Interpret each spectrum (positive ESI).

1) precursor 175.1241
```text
Mz = 55.0548; I = 3
Mz = 69.0703; I = 5; ann = C5H9+
Mz = 71.0496; I = 3
Mz = 81.0338; I = 6
Mz = 83.0858; I = 6; ann = C6H11+
Mz = 86.0967; I = 3
Mz = 97.0651; I = 4
Mz = 100.0758; I = 12
Mz = 101.0057; I = 29
Mz = 111.0806; I = 4
Mz = 115.0753; I = 5
Mz = 125.0026; I = 4
Mz = 130.0653; I = 100; ann = C9H8N+
Mz = 134.0602; I = 5
Mz = 146.0603; I = 6
Mz = 148.1123; I = 18; ann = C10H14N+
Mz = 158.0967; I = 6; ann = C11H12N+
Mz = 175.1235; I = 41; ann = C11H15N2+ precursor
```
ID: Likely formula C11H14N2 ([M+H]+, ion C11H15N2+). This scan alone may not settle the call. Eluted at 0.8 min.
Possible structures for C11H14N2 [M+H]+ (probability): CC(N)Cc1c[nH]c2ccccc12: 0.14 | 2,3,6,7,8,9-hexahydro-1H-pyrrolo[3,4-f]quinoline, c1cc2c(c3c1CNC3)CCCN2: 0.05 | something else: 0.81

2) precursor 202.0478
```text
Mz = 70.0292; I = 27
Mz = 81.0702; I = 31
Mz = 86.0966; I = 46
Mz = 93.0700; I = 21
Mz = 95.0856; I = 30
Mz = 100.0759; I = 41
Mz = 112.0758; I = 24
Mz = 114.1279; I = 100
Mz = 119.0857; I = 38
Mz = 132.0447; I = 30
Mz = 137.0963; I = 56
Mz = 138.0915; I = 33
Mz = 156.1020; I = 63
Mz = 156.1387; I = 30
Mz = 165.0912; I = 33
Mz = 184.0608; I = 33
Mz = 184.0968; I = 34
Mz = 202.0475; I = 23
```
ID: Best ion formula, uncertain: C9H9NNaO3+. Another ion of the same compound would help confirm this. Much of the strong signal is not assigned to this ion. Eluted at 0.8 min.

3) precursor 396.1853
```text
Mz = 81.0702; I = 13; ann = C6H9+
Mz = 90.0550; I = 4
Mz = 93.0700; I = 5; ann = C7H9+
Mz = 120.0809; I = 4
Mz = 121.1013; I = 22; ann = C9H13+
Mz = 139.1119; I = 55; ann = C9H15O+
Mz = 141.0186; I = 7; ann = C6H5O4+
Mz = 159.0293; I = 3
Mz = 167.1069; I = 42; ann = C10H15O2+
Mz = 185.1175; I = 100; ann = C10H17O3+
Mz = 186.1211; I = 4
Mz = 197.0670; I = 4; ann = C6H13O7+
Mz = 202.1077; I = 3
Mz = 207.1105; I = 9
Mz = 219.1131; I = 9
Mz = 220.1180; I = 11; ann = C9H18NO5+
Mz = 235.1080; I = 4
Mz = 271.0353; I = 4
```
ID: Likely formula C16H26O10 ([M+NH4]+, ion C16H30NO10+). Eluted at 0.8 min.

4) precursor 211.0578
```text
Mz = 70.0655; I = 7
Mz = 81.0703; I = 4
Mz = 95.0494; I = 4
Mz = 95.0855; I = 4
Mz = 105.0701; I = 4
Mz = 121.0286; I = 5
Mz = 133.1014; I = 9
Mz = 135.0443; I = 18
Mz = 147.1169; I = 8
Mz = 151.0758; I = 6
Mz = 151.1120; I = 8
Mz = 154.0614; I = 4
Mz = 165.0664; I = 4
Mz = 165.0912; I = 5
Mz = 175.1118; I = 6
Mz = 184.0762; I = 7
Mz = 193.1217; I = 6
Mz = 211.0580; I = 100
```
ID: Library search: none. No formula scored well. Fragments with one fitting formula: 95.0494 C6H7O+, 81.0703 C6H9+. Eluted at 0.8 min.

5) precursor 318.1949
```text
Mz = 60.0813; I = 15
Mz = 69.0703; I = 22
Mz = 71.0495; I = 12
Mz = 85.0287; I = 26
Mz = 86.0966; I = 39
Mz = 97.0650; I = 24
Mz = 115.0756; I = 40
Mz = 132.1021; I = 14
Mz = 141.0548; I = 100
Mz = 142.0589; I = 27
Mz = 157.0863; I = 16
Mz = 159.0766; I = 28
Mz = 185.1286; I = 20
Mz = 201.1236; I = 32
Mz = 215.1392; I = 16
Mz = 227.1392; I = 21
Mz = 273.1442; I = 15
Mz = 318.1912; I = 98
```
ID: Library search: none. No formula scored well. Fragments with one fitting formula: 86.0966 C5H12N+, 85.0287 C4H5O2+, 71.0495 C4H7O+, 69.0703 C5H9+, 60.0813 C3H10N+. Eluted at 0.8 min.

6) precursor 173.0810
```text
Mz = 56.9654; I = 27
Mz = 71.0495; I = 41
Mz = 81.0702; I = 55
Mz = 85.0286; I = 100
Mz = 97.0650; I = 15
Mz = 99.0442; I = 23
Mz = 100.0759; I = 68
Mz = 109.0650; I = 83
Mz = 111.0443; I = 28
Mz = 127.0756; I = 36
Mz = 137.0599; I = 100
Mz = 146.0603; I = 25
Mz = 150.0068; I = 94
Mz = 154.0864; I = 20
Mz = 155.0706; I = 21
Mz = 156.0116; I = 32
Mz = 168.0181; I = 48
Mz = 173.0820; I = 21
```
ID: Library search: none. No formula scored well. Neutral losses: H2O to 155.0706, 2 H2O to 137.0599, CH2O2 to 127.0756, CH2O2 + H2O to 109.0650. Fragments with one fitting formula: 155.0706 C8H11O3+, 127.0756 C7H11O2+, 109.0650 C7H9O+, 85.0286 C4H5O2+, 81.0702 C6H9+, 71.0495 C4H7O+. Eluted at 0.8 min.

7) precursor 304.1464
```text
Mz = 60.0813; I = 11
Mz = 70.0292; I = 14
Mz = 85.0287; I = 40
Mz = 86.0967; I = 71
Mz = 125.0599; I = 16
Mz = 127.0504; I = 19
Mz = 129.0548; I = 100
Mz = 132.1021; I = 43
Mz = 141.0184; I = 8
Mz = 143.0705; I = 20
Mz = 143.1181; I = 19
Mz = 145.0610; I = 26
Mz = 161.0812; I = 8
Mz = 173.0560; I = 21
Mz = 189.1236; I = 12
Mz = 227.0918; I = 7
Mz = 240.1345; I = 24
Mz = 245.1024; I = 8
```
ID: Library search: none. No formula scored well. Fragments with one fitting formula: 86.0967 C5H12N+, 85.0287 C4H5O2+, 70.0292 C3H4NO+, 60.0813 C3H10N+. Eluted at 0.8 min.

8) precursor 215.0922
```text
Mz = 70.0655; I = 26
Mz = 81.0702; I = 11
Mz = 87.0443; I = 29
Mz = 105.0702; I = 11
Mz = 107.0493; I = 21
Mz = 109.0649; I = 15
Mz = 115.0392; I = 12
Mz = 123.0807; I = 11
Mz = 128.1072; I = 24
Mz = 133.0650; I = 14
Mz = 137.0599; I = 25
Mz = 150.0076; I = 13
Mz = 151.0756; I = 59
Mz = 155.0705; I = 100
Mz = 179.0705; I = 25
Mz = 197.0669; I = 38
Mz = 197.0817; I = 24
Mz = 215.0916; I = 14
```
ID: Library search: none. No formula scored well. Neutral losses: H2O to 197.0817, 2 H2O to 179.0705, C2H4O2 to 155.0705, CH2O2 + H2O to 151.0756. Fragments with one fitting formula: 115.0392 C5H7O3+, 105.0702 C8H9+, 87.0443 C4H7O2+, 81.0702 C6H9+, 70.0655 C4H8N+. Eluted at 0.8 min.

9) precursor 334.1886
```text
Mz = 60.0813; I = 16; ann = C3H10N+
Mz = 85.0286; I = 68; ann = C4H5O2+
Mz = 86.0966; I = 13; ann = C5H12N+
Mz = 109.0649; I = 7; ann = C7H9O+
Mz = 113.0598; I = 9; ann = C6H9O2+
Mz = 129.0657; I = 6
Mz = 132.1021; I = 7; ann = C6H14NO2+
Mz = 137.0600; I = 49; ann = C8H9O2+
Mz = 144.1019; I = 6; ann = C7H14NO2+
Mz = 145.0499; I = 8; ann = C6H9O4+
Mz = 155.0704; I = 9; ann = C8H11O3+
Mz = 173.0815; I = 9; ann = C8H13O4+
Mz = 175.0715; I = 7
Mz = 203.0664; I = 7
Mz = 239.0918; I = 6; ann = C12H15O5+
Mz = 243.1346; I = 7
Mz = 257.1024; I = 9; ann = C12H17O6+
Mz = 334.1863; I = 100; ann = C15H28NO7+ precursor
```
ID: Likely formula C15H27NO7 ([M+H]+, ion C15H28NO7+). Eluted at 0.8 min.

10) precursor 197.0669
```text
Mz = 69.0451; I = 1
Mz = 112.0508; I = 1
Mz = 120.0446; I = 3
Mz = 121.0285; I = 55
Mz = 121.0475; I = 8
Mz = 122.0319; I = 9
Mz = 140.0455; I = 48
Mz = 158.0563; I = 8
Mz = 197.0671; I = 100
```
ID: The ion is C7H9N4O3+. Eluted at 0.8 min.

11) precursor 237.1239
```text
Mz = 82.0654; I = 5; ann = C5H8N+
Mz = 84.0810; I = 16; ann = C5H10N+
Mz = 94.0653; I = 10; ann = C6H8N+
Mz = 96.0808; I = 3
Mz = 120.0809; I = 4; ann = C8H10N+
Mz = 121.0285; I = 3
Mz = 134.0966; I = 4
Mz = 140.0457; I = 4
Mz = 148.1123; I = 98; ann = C10H14N+
Mz = 149.1157; I = 3
Mz = 158.0968; I = 20; ann = C11H12N+
Mz = 163.1233; I = 4; ann = C10H15N2+
Mz = 175.1232; I = 100; ann = C11H15N2+
Mz = 176.1072; I = 9; ann = C11H14NO+
Mz = 176.1263; I = 4
Mz = 197.0671; I = 21
Mz = 219.1131; I = 5; ann = C12H15N2O2+
Mz = 237.1255; I = 5; ann = C12H17N2O3+ precursor
```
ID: The ion is C12H17N2O3+. Eluted at 0.8 min.
Possible structures for C12H18N2O4 [M+H-H2O]+ (probability): pyrraline, NC(CCCCn1c(C=O)ccc1CO)C(=O)O: 0.25 | something else: 0.75

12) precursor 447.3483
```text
Mz = 85.0286; I = 4; ann = C4H5O2+
Mz = 96.0812; I = 2
Mz = 127.0392; I = 100; ann = C6H7O3+
Mz = 127.0762; I = 2
Mz = 128.0429; I = 4
Mz = 151.0758; I = 11; ann = C9H11O2+
Mz = 154.0265; I = 4
Mz = 165.0915; I = 2
Mz = 197.0673; I = 5
Mz = 219.0173; I = 3
Mz = 226.0395; I = 16
Mz = 229.9188; I = 3
Mz = 244.0489; I = 4
Mz = 252.0186; I = 12
Mz = 270.0282; I = 29
Mz = 271.0806; I = 17
Mz = 413.1103; I = 3
Mz = 447.3496; I = 4; ann = C28H47O4+ precursor
```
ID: Best ion formula, uncertain: C28H47O4+. This scan alone may not settle the call. Eluted at 0.8 min.

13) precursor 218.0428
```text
Mz = 56.0500; I = 100; ann = C3H6N+
Mz = 58.0657; I = 5
Mz = 70.0655; I = 5
Mz = 72.0811; I = 4
Mz = 97.0762; I = 20
Mz = 99.0919; I = 6
Mz = 125.0711; I = 6
Mz = 130.0500; I = 2
Mz = 140.0707; I = 8
Mz = 153.0913; I = 2
Mz = 154.0857; I = 3
Mz = 158.0816; I = 4
Mz = 159.0919; I = 6
Mz = 187.0868; I = 6
Mz = 189.0437; I = 3
Mz = 190.0499; I = 3
Mz = 218.0434; I = 5; ann = C9H9NNaO4+ precursor
```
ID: Best ion formula, uncertain: C9H9NNaO4+. Another ion of the same compound would help confirm this. Eluted at 0.8 min.

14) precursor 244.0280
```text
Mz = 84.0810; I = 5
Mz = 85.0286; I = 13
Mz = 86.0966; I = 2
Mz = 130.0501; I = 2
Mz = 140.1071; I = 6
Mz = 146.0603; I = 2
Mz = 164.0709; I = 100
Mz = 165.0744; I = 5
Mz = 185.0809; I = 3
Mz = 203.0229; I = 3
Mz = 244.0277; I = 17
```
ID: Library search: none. Candidate ion formulas, none certain: C9H10NO5S+ (67% of fragment height). The first would be C9H9NO5S as [M+H]+. Assuming C9H10NO5S+: assigned ions: 164.0709 C9H10NO2+, 85.0286 C4H5O2+. Neutral losses: SO3 to 164.0709. Eluted at 0.9 min.

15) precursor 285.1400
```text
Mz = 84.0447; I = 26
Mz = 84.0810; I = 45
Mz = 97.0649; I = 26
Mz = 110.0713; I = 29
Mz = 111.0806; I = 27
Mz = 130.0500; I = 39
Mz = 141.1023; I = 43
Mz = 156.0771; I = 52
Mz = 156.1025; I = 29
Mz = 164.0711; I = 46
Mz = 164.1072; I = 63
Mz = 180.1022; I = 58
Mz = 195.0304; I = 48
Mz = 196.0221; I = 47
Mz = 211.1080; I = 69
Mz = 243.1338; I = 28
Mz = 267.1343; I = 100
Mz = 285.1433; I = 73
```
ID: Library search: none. No formula scored well. Fragments with one fitting formula: 156.1025 C8H14NO2+, 84.0810 C5H10N+, 84.0447 C4H6NO+. Eluted at 0.9 min.

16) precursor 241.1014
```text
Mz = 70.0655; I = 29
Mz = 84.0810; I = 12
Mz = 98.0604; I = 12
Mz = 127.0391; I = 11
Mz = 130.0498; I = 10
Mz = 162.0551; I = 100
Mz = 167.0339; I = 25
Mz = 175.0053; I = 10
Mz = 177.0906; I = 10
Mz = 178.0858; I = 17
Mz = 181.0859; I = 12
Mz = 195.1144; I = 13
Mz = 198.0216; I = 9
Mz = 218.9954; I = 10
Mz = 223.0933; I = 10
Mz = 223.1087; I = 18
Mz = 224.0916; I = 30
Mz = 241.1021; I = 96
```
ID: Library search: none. No formula scored well. Fragments with one fitting formula: 98.0604 C5H8NO+, 84.0810 C5H10N+, 70.0655 C4H8N+. Eluted at 0.9 min.

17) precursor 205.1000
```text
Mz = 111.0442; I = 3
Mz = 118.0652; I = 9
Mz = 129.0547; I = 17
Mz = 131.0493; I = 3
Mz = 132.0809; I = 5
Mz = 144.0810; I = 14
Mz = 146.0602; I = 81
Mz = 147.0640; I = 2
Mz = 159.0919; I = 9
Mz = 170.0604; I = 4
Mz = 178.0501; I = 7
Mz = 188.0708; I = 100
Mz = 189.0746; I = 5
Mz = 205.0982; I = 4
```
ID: Best ion formula, uncertain: C8H17N2O2S+. Another ion of the same compound would help confirm this. Much of the strong signal is not assigned to this ion. Eluted at 0.9 min.

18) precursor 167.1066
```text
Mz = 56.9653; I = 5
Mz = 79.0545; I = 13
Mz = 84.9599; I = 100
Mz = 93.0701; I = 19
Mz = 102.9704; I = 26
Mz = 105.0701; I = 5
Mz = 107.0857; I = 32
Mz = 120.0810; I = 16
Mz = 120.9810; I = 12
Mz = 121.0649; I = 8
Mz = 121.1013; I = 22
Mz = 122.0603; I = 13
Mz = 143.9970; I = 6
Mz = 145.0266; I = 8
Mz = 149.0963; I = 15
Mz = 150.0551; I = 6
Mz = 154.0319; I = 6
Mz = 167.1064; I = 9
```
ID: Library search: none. No formula scored well. Neutral losses: H2O to 149.0963, CH2O2 to 121.1013, C2H4O2 to 107.0857. Fragments with one fitting formula: 122.0603 C7H8NO+, 121.1013 C9H13+, 120.0810 C8H10N+, 107.0857 C8H11+, 105.0701 C8H9+, 93.0701 C7H9+, 79.0545 C6H7+. Eluted at 0.9 min.

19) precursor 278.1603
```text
Mz = 70.0655; I = 12; ann = C4H8N+
Mz = 85.0286; I = 56; ann = C4H5O2+
Mz = 86.0321; I = 17
Mz = 86.0604; I = 12; ann = C4H8NO+
Mz = 97.0648; I = 9; ann = C6H9O+
Mz = 116.0709; I = 26; ann = C5H10NO2+
Mz = 120.0810; I = 95; ann = C8H10N+
Mz = 122.0272; I = 13
Mz = 128.0708; I = 77; ann = C6H10NO2+
Mz = 129.0743; I = 12
Mz = 130.0502; I = 10; ann = C5H8NO3+
Mz = 132.0657; I = 100; ann = C5H10NO3+
Mz = 136.0758; I = 19; ann = C8H10NO+
Mz = 145.0498; I = 12; ann = C6H9O4+
Mz = 165.0914; I = 11; ann = C10H13O2+
Mz = 181.0720; I = 23
Mz = 190.0956; I = 19
Mz = 231.1129; I = 9
```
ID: Likely formula C12H23NO6 ([M+H]+, ion C12H24NO6+). This scan alone may not settle the call. Eluted at 0.9 min.

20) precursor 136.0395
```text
Mz = 56.9654; I = 4
Mz = 79.0546; I = 10
Mz = 80.0498; I = 29; ann = C5H6N+
Mz = 81.0701; I = 7
Mz = 91.0544; I = 100
Mz = 93.0700; I = 7
Mz = 95.0493; I = 4
Mz = 96.0445; I = 14
Mz = 105.0336; I = 3
Mz = 107.0493; I = 5
Mz = 107.0686; I = 6
Mz = 107.0857; I = 8
Mz = 108.0445; I = 45; ann = C6H6NO+
Mz = 109.0650; I = 8
Mz = 118.0653; I = 4
Mz = 124.0395; I = 32
Mz = 126.0551; I = 8
Mz = 136.0395; I = 93; ann = C7H6NO2+ precursor
```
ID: The ion is C7H6NO2+. Eluted at 0.9 min.

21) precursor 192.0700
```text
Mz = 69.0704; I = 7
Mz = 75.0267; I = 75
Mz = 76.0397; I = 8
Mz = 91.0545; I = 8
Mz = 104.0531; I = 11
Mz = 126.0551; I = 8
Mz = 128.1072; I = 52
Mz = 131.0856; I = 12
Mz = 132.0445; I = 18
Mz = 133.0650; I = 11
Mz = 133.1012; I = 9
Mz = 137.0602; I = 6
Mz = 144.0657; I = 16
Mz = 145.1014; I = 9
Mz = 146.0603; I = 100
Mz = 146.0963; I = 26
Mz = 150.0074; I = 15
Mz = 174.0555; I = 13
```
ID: Best ion formula, uncertain: C7H14NO3S+. This scan alone may not settle the call. Eluted at 0.9 min.

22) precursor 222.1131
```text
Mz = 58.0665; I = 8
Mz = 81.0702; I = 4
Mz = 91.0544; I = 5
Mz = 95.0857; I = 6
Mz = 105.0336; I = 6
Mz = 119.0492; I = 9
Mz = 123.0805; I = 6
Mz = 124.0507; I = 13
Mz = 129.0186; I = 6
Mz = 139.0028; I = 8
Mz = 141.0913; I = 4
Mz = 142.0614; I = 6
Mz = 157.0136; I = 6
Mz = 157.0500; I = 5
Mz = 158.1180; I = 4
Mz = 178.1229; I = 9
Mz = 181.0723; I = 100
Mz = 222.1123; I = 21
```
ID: Best ion formula, uncertain: C12H16NO3+. This scan alone may not settle the call. Eluted at 0.9 min.

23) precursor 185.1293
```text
Mz = 83.0858; I = 3
Mz = 84.9599; I = 5
Mz = 93.0700; I = 3
Mz = 98.0601; I = 6; ann = C5H8NO+
Mz = 100.0758; I = 7; ann = C5H10NO+
Mz = 107.0857; I = 4; ann = C8H11+
Mz = 113.0598; I = 3
Mz = 121.1013; I = 4
Mz = 125.0601; I = 2
Mz = 125.1075; I = 27; ann = C7H13N2+
Mz = 126.0915; I = 100; ann = C7H12NO+
Mz = 127.0949; I = 2
Mz = 139.0027; I = 5
Mz = 139.1118; I = 3
Mz = 143.1181; I = 13; ann = C7H15N2O+
Mz = 149.0964; I = 3
Mz = 167.1070; I = 2
Mz = 185.1288; I = 20; ann = C9H17N2O2+ precursor
```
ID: Likely formula C9H16N2O2 ([M+H]+, ion C9H17N2O2+). Eluted at 0.9 min.
Possible structures for C9H16N2O2 [M+H]+ (probability): N-[3-(2-oxopyrrolidin-1-yl)propyl]acetamide, CC(=O)NCCCN1CCCC1=O: 0.26 | something else: 0.74

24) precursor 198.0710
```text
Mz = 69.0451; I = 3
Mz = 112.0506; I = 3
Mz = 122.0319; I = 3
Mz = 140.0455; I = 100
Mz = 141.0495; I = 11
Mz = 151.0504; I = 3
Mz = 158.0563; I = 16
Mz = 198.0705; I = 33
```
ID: [M+H]+ of C7H8N4O3; best candidate, uncertain: 1,7-dimethyluric acid, Cn1c(=O)[nH]c2[nH]c(=O)n(C)c2c1=O. Likely class: Imidazopyrimidines. What was isolated is the M+1 isotope of that ion. Eluted at 0.9 min.

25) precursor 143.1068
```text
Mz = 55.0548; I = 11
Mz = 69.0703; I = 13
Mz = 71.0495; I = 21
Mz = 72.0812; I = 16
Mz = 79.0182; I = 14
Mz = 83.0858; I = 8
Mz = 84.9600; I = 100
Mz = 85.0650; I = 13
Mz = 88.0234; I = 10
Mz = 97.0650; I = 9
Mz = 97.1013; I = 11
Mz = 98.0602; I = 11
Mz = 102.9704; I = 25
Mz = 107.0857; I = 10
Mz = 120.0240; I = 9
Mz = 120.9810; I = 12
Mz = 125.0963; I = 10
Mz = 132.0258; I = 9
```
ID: Likely formula C8H14O2 ([M+H]+, ion C8H15O2+). Much of the strong signal is not assigned to this ion. Eluted at 1.0 min.

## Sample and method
Species: Homo sapiens
Instrument: Q Exactive
Preparation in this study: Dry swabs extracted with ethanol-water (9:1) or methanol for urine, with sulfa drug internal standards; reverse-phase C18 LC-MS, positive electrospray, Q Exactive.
Material: urine
Extract: methanol
Clinical group: healthy
Method: C18 positive ESI, Q Exactive
Study: Amerindians UrbanizationGradient
Tags: feces, urine, skin, urban
Accession: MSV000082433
